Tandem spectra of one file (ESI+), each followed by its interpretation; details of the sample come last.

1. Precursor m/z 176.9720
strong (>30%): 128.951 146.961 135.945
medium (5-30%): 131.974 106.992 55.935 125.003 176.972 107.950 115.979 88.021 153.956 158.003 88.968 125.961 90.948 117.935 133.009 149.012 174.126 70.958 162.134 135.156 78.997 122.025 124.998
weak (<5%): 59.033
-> Likely inorganic or metal-containing ion. Eluted at 2.0 min.

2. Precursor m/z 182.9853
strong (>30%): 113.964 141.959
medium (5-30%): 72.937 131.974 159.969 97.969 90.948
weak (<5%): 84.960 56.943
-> Likely inorganic or metal-containing ion. Eluted at 2.2 min.

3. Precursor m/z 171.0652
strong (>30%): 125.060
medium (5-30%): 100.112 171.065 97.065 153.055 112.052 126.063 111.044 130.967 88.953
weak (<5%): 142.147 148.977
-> Tentatively Penicillic acid, C=C(C)C(=O)C(=CC(=O)O)OC or a related isomer (C8H10O4, [M+H]+). Eluted at 2.4 min.
Ranked candidates for C8H10O4 [M+H]+: Penicillic acid, C=C(C)C(=O)C(=CC(=O)O)OC 0.36 | 5-hydroxy-4-methoxy-5-prop-1-en-2-ylfuran-2-one, C=C(C)C1(O)OC(=O)C=C1OC 0.10 | 2-methoxy-4-methyl-3-oxocyclopentene-1-carboxylic acid, COC1=C(C(=O)O)CC(C)C1=O 0.05 | Aspersclerotiorone G, C=C(OC)C1(O)OC(=O)C=C1C 0.04 | not listed 0.45
Peak formulas, by exact mass: 97.065 C6H9O+ loss of C2H2O3 | 111.044 C6H7O2+ loss of C2H4O2 | 125.060 C7H9O2+ loss of CH2O2 | 153.055 C8H9O3+ loss of H2O | 171.065 precursor

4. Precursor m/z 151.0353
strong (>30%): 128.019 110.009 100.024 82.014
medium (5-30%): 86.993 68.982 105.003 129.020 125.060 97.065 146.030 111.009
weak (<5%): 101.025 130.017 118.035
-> Probably not a sample metabolite as such: magnesium adduct ion, MgC5H7N2O2+. Eluted at 2.4 min.

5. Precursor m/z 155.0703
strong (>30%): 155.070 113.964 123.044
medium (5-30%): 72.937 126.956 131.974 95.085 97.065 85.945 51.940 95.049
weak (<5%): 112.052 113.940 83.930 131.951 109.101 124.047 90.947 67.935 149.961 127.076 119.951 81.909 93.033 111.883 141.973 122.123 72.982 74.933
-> Best ion formula, uncertain: C8H11O3+. The call may need more than this one scan. Eluted at 2.3 min.

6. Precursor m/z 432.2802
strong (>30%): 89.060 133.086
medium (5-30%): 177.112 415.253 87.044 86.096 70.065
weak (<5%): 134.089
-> [M+NH4]+ of C18H38O10, probably Nonaethylene glycol, OCCOCCOCCOCCOCCOCCOCCOCCOCCO. Class: Organooxygen compounds. Eluted at 2.5 min.
Ranked candidates for C18H38O10 [M+NH4]+: Nonaethylene glycol, OCCOCCOCCOCCOCCOCCOCCOCCOCCO 0.86 | not listed 0.14
Peak formulas, by exact mass: 87.044 C4H7O2+ | 89.060 C4H9O2+ from *CCOCCO | 133.086 C6H13O3+ from *CCOCCOCCO | 177.112 C8H17O4+ from *CCOCCOCCOCCO | 415.253 C18H39O10+ loss of NH3

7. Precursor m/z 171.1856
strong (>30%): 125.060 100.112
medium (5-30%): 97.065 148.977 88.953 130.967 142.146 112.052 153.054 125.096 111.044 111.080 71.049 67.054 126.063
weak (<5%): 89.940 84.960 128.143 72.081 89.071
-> C10H23N2+; most likely C10H22N2 as [M+H]+. No structure assigned. Much of the strong signal is not assigned to this ion. Eluted at 2.4 min.

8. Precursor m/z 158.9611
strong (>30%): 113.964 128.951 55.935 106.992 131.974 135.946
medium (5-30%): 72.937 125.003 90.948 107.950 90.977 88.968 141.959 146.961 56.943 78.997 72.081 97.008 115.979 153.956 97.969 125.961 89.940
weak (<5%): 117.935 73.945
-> Likely inorganic or metal-containing ion. Eluted at 2.5 min.

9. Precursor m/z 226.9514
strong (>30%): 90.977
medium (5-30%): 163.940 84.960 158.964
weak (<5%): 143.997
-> Likely inorganic or metal-containing ion. Eluted at 2.0 min.

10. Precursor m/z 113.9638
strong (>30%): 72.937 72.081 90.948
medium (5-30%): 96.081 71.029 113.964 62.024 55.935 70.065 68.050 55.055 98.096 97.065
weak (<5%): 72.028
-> Probably not a sample metabolite as such: iron adduct ion, FeC2H4NO+. Eluted at 2.0 min.

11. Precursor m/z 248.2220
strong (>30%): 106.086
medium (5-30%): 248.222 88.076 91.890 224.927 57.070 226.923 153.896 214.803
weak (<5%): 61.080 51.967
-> Best ion formula, uncertain: C13H30NO3+. A better scan would help confirm this. Eluted at 2.3 min.
Peak formulas, by exact mass: 57.070 C4H9+ loss of C9H21NO3 | 88.076 C4H10NO+ loss of C9H20O2 | 106.086 C4H12NO2+ loss of C9H18O | 248.222 precursor

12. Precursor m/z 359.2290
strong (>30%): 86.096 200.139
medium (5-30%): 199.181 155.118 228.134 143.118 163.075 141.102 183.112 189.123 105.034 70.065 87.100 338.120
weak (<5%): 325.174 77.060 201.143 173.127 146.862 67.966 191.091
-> Tentatively Asn-Ile-Leu, CCC(C)C(NC(=O)C(N)CC(N)=O)C(=O)NC(CC(C)C)C(=O)O or a related isomer (C16H30N4O5, [M+H]+). Class: Polypeptides. Eluted at 2.5 min.
Peak formulas, by exact mass: 70.065 C4H8N+ | 77.060 C3H9O2+ | 86.096 C5H12N+ | 105.034 C7H5O+ | 141.102 C7H13N2O+ | 143.118 C7H15N2O+ | 155.118 C8H15N2O+ | 163.075 C10H11O2+ loss of C6H20N4O3 | 183.112 C9H15N2O2+ loss of C7H16N2O3 | 189.123 C8H17N2O3+ loss of C8H14N2O2 | 191.091 C8H15O5+ loss of C8H16N4 | 199.181 C11H23N2O+ loss of C5H8N2O4 | 200.139 C9H18N3O2+ loss of C7H13NO3 | 228.134 C10H18N3O3+ loss of C6H13NO2

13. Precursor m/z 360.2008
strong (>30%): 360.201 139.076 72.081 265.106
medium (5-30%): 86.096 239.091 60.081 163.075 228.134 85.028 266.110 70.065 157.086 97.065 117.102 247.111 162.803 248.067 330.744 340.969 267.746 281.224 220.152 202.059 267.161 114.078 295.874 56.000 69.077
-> C17H30NO7+; most likely C17H29NO7 as [M+H]+. No structure assigned. Class: Fatty Acyls. A better scan would help confirm this. Eluted at 2.3 min.
Peak formulas, by exact mass: 60.081 C3H10N+ | 70.065 C4H8N+ | 72.081 C4H10N+ | 85.028 C4H5O2+ | 86.096 C5H12N+ | 97.065 C6H9O+ | 139.076 C8H11O2+ | 157.086 C8H13O3+ | 163.075 C10H11O2+ loss of C7H19NO5 | 265.106 C14H17O5+ loss of C3H13NO2 | 360.201 precursor

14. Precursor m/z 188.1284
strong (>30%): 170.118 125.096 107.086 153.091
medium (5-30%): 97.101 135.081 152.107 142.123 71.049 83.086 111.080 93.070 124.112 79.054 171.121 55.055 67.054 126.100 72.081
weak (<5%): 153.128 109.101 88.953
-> [M+H]+ of C9H17NO3; best candidate, uncertain: 9-amino-9-oxononanoic acid, NC(=O)CCCCCCCC(=O)O. Class: Fatty Acyls. Eluted at 2.5 min.
Ranked candidates for C9H17NO3 [M+H]+: 9-amino-9-oxononanoic acid, NC(=O)CCCCCCCC(=O)O 0.52 | 8-amino-7-oxononanoic acid, CC(N)C(=O)CCCCCC(=O)O 0.07 | 8-amino-2-methyl-8-oxooctanoic acid, CC(CCCCCC(N)=O)C(=O)O 0.05 | not listed 0.36
Peak formulas, by exact mass: 55.055 C4H7+ loss of C5H11NO3 | 67.054 C5H7+ loss of C4H11NO3 | 71.049 C4H7O+ loss of C5H11NO2 | 72.081 C4H10N+ loss of C5H8O3 | 79.054 C6H7+ loss of C3H11NO3 | 83.086 C6H11+ loss of C3H7NO3 | 93.070 C7H9+ loss of C2H9NO3 | 97.101 C7H13+ loss of C2H5NO3 | 107.086 C8H11+ loss of CH7NO3 | 109.101 C8H13+ loss of CH5NO3 | 111.080 C7H11O+ loss of C2H7NO2 | 124.112 C8H14N+ loss of CH2O2 + H2O | 125.096 C8H13O+ loss of CH5NO2 | 135.081 C9H11O+ loss of 2 H2O + NH3 | 142.123 C8H16NO+ loss of CH2O2 | 152.107 C9H14NO+ loss of 2 H2O | 153.091 C9H13O2+ loss of H2O + NH3 | 170.118 C9H16NO2+ loss of H2O

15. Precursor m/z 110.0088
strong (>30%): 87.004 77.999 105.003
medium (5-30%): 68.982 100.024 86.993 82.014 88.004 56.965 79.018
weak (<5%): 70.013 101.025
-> Probably not a sample metabolite as such: magnesium adduct ion, MgC3H4NO2+. Eluted at 2.1 min.

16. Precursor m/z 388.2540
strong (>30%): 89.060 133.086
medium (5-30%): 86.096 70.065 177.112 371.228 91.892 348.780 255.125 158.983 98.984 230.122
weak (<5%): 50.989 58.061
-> [M+NH4]+ of C16H34O9, probably Octaethylene glycol, OCCOCCOCCOCCOCCOCCOCCOCCO. Class: Organooxygen compounds. Eluted at 2.3 min.
Ranked candidates for C16H34O9 [M+NH4]+: Octaethylene glycol, OCCOCCOCCOCCOCCOCCOCCOCCO 0.88 | not listed 0.12
Peak formulas, by exact mass: 89.060 C4H9O2+ from *CCOCCO | 133.086 C6H13O3+ from *CCOCCOCCO | 177.112 C8H17O4+ from *CCOCCOCCOCCO | 371.228 C16H35O9+ loss of NH3

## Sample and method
Species: Mus sp.
Acquired on: Q Exactive
Sample: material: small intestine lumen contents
Data set: Mice GI lumen contents
MassIVE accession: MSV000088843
